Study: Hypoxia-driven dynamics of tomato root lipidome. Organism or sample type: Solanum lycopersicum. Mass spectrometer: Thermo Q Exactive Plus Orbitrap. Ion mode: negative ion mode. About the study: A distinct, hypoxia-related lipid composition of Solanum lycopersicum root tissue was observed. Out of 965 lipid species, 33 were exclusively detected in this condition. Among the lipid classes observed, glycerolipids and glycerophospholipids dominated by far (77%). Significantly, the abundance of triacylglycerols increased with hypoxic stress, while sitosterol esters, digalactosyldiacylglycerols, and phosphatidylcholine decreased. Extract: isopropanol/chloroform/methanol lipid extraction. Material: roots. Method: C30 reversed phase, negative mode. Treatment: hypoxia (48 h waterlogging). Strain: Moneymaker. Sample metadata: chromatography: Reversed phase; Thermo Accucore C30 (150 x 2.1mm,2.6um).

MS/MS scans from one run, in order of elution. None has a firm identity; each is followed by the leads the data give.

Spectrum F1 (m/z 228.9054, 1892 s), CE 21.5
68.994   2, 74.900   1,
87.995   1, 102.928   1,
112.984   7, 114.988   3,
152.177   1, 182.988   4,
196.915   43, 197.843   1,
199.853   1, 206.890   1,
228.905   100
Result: Likely inorganic or metal-containing ion.

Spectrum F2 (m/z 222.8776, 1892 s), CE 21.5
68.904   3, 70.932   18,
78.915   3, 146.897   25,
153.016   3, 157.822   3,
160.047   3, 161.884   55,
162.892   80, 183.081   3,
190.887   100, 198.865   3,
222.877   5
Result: Likely inorganic or metal-containing ion.

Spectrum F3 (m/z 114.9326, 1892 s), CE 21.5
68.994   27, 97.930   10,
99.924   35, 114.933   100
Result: Likely inorganic or metal-containing ion. A better scan would help confirm this.

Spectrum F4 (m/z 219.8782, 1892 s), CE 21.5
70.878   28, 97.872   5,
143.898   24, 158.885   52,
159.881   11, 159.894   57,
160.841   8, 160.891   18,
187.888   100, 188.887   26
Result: Likely inorganic or metal-containing ion.

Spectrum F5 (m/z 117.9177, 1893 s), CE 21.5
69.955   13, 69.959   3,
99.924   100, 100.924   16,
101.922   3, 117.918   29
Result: Likely inorganic or metal-containing ion. A better scan would help confirm this. The spectrum may be mixed.

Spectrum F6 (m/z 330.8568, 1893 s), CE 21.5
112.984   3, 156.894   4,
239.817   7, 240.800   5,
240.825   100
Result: Likely inorganic or metal-containing ion. A better scan would help confirm this.

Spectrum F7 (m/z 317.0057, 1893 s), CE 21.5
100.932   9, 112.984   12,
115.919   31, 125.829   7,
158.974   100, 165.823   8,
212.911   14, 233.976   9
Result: Likely inorganic or metal-containing ion.

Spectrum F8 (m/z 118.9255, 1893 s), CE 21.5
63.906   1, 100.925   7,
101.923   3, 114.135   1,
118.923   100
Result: Likely inorganic or metal-containing ion. The spectrum may be mixed.

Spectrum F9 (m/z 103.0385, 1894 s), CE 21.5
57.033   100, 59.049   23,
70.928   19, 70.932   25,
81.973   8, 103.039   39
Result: Mass differences fit CO2 to 59.049, CH2O2 to 57.033. Formula: undetermined. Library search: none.

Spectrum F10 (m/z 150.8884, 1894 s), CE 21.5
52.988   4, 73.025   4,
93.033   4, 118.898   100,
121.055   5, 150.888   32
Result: Likely inorganic or metal-containing ion. A better scan would help confirm this.

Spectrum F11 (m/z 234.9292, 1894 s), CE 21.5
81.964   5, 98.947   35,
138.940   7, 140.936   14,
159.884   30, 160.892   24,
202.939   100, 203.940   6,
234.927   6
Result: Likely inorganic or metal-containing ion.

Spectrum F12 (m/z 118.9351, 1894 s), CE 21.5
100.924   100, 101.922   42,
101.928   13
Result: Likely inorganic or metal-containing ion. The spectrum may be mixed.

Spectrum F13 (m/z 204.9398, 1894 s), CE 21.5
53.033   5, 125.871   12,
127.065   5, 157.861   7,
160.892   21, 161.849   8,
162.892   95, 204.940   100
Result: Likely inorganic or metal-containing ion.

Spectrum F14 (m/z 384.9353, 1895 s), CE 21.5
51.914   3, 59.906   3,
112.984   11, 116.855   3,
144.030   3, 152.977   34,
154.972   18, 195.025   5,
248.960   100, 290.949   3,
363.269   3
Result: Likely inorganic or metal-containing ion.

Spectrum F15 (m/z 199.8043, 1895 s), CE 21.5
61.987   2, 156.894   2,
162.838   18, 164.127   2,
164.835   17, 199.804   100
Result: Likely inorganic or metal-containing ion. A better scan would help confirm this.
